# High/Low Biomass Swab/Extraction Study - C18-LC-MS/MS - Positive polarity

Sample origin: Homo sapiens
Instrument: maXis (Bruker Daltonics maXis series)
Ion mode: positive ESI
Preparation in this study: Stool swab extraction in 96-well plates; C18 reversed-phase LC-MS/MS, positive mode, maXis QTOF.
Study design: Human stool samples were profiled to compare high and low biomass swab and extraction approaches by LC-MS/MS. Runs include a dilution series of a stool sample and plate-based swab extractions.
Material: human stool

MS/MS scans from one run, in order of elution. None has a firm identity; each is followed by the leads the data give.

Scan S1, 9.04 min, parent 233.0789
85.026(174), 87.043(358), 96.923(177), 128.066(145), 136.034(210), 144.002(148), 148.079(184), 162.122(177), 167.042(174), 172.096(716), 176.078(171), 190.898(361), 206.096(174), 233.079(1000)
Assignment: By mass alone: 87.043 C4H7O2+. Formula: undetermined. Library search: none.

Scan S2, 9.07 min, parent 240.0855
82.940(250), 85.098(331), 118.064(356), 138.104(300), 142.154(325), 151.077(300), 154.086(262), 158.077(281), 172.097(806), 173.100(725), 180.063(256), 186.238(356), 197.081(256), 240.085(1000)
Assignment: Mass differences fit C2H4O2 to 180.063, C3H2O3 to 154.086. Formula: undetermined. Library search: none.

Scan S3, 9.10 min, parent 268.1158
91.007(91), 98.920(90), 101.061(195) C5H9O2+, 121.101(83) C9H13+, 145.101(87) C11H13+, 154.881(76), 172.099(229) C8H14NO3+ (C3H5NaO2 lost), 173.102(121), 186.113(545) C9H16NO3+ (C2H3NaO2 lost), 196.175(76), 208.099(84) C11H14NO3+ (H5NaO2 lost), 209.087(82), 233.201(72), 268.116(1000) C11H19NNaO5+ precursor
Assignment: Ion C11H19NNaO5+, likely [M+Na]+ of C11H19NO5; structure open. Likely class: Carboxylic acids and derivatives. This scan alone may not settle the call. (p = 0.86).
Ranked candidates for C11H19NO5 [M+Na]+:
CCC(=O)OCCN(CCOC(C)=O)C(C)=O (in silico), p=0.09
2-[formyl(2-propanoyloxyethyl)amino]ethyl propanoate, CCC(=O)OCCN(C=O)CCOC(=O)CC, p=0.08
something else, p=0.83

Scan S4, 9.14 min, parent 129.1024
85.041(158) C3H5N2O+ (C3H8 lost), 113.035(14), 129.102(1000) C6H13N2O+ precursor
Assignment: Ion formula C6H13N2O+; adduct and structure open. This scan alone may not settle the call. (p = 0.93)

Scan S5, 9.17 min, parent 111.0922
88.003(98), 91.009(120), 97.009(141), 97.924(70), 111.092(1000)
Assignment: Best ion formula, uncertain: C6H11N2+. This scan alone may not settle the call.

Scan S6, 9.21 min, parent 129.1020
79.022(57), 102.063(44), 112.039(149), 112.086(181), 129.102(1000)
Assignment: Best ion formula, uncertain: C6H13N2O+. This scan alone may not settle the call.

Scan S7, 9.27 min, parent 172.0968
76.016(307), 85.077(148), 87.044(682) C4H7O2+ (C4H7NO lost), 88.046(301), 137.091(261), 172.097(1000) C8H14NO3+ precursor
Assignment: Best ion formula, uncertain: C8H14NO3+. (p = 0.85)

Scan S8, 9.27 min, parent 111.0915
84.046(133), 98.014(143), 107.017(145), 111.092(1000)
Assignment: Best ion formula, uncertain: C6H11N2+.

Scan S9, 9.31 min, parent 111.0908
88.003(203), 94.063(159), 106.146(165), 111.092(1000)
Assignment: Best ion formula, uncertain: C6H11N2+. This scan alone may not settle the call.

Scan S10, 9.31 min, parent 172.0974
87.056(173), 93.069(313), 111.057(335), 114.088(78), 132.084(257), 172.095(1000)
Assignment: Best ion formula, uncertain: C8H14NO3+. This scan alone may not settle the call.

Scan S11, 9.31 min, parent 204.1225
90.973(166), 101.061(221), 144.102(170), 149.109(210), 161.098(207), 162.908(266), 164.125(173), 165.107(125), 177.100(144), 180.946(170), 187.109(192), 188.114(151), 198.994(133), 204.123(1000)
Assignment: Best ion formula, uncertain: C9H18NO4+. This scan alone may not settle the call. Much of the strong signal is not assigned to this ion.

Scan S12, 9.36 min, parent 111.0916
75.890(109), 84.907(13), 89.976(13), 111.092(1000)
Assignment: Best ion formula, uncertain: C6H11N2+.

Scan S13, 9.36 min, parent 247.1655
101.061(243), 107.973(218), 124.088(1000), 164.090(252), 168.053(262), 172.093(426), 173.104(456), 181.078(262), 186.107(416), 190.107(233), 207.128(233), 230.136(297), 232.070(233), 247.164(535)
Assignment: The ion at 124.088 would be the monomer if this is a proton-bound dimer. By mass alone: 101.061 C5H9O2+. Formula: undetermined. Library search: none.

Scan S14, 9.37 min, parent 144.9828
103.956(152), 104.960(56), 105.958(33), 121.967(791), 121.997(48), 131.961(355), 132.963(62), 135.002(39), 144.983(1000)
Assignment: Likely iron adduct ion: FeC3H7NO2+. This scan alone may not settle the call. (p = 0.93)

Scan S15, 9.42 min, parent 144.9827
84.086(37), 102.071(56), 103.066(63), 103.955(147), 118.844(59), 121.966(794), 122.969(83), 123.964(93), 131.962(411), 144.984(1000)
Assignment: Likely iron adduct ion: FeC3H7NO2+. This scan alone may not settle the call. (p = 0.93)

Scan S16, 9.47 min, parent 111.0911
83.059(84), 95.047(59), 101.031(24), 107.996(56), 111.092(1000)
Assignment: Best ion formula, uncertain: C6H11N2+. This scan alone may not settle the call.

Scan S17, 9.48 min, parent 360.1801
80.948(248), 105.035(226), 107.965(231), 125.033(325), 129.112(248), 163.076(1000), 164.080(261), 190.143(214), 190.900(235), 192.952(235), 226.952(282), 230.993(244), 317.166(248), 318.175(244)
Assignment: Best ion formula, uncertain: C20H26NO5+. Much of the strong signal is not assigned to this ion.

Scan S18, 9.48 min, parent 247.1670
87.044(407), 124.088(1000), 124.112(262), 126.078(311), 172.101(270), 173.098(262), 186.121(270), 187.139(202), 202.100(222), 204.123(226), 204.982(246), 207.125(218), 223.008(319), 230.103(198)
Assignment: The ion at 124.088 would be the monomer if this is a proton-bound dimer. By mass alone: 124.112 C8H14N+, 87.044 C4H7O2+. Formula: undetermined. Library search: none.

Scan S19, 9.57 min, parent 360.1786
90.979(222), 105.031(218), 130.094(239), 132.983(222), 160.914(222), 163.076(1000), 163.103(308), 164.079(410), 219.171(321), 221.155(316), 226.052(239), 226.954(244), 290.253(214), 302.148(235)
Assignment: Ion formula C20H26NO5+; adduct and structure open. This scan alone may not settle the call. Much of the strong signal is not assigned to this ion.

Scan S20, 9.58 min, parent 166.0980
80.949(63), 82.965(103), 86.942(63), 94.052(55), 107.057(73), 123.090(68), 124.087(573) C6H10N3+ (C2H2O lost), 125.085(216), 126.076(68), 126.132(71), 127.089(70), 148.084(126), 152.910(71), 166.099(1000) C8H12N3O+ precursor
Assignment: Ion C8H12N3O+, likely [M+H]+ of C8H11N3O; structure open. This scan alone may not settle the call. (p = 0.73).
Ranked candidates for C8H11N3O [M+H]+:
N-(2,4-diaminophenyl)acetamide, CC(=O)Nc1ccc(N)cc1N, p=0.04
CC(=O)Nc1ccc(C)c(N)n1 (in silico), p=0.03
CC(=O)Nc1nc(N)ccc1C (in silico), p=0.03
CC(=O)Nc1cc(C)cc(N)n1 (in silico), p=0.03
something else, p=0.87

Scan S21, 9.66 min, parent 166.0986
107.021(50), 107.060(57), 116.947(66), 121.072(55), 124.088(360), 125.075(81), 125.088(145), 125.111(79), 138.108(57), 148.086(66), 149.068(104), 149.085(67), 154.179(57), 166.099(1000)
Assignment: Best ion formula, uncertain: C8H12N3O+. This scan alone may not settle the call.

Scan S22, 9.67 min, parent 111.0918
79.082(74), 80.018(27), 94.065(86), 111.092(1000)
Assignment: Ion formula C6H11N2+; adduct and structure open.

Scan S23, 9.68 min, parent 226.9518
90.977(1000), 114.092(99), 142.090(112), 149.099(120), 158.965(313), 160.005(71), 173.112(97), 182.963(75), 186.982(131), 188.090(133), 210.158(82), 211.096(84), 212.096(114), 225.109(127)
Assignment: Likely inorganic or metal-containing ion. This scan alone may not settle the call. (p = 0.74)

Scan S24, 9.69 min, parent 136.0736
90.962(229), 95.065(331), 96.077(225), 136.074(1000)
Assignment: Ion formula C6H11NNaO+; adduct and structure open. This ion alone may not settle the call.

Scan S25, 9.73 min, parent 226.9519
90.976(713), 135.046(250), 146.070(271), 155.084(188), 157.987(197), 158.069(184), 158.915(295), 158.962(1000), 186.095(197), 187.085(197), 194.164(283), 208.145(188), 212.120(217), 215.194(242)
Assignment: Likely salt cluster ion: C3HO4F3Na3+. This scan alone may not settle the call. (p = 0.95)

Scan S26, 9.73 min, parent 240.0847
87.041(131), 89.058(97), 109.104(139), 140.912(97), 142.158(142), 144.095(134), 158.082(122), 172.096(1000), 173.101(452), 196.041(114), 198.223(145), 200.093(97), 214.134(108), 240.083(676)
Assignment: Best ion formula, uncertain: C9H15NNaO5+. This ion alone may not settle the call.

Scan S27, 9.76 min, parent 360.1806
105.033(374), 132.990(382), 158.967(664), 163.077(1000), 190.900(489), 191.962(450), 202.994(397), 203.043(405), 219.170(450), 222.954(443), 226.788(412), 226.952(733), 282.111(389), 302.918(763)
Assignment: Ion formula C20H26NO5+; adduct and structure open. This scan alone may not settle the call. Much of the strong signal is not assigned to this ion.

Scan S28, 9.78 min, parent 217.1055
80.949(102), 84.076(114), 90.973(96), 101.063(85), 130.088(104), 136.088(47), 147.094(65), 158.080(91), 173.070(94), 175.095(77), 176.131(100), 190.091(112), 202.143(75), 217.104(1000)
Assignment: Mass differences fit C2H2O to 175.095. Formula: undetermined. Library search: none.

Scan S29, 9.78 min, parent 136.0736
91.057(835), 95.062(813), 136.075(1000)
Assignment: Ion formula C6H11NNaO+; adduct and structure open. This ion alone may not settle the call.

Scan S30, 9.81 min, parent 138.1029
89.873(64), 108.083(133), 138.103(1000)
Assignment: Best ion formula, uncertain: C7H12N3+. This scan alone may not settle the call.

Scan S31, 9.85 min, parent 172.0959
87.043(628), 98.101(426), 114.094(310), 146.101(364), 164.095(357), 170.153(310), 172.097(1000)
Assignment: Best ion formula, uncertain: C8H14NO3+. This scan alone may not settle the call.
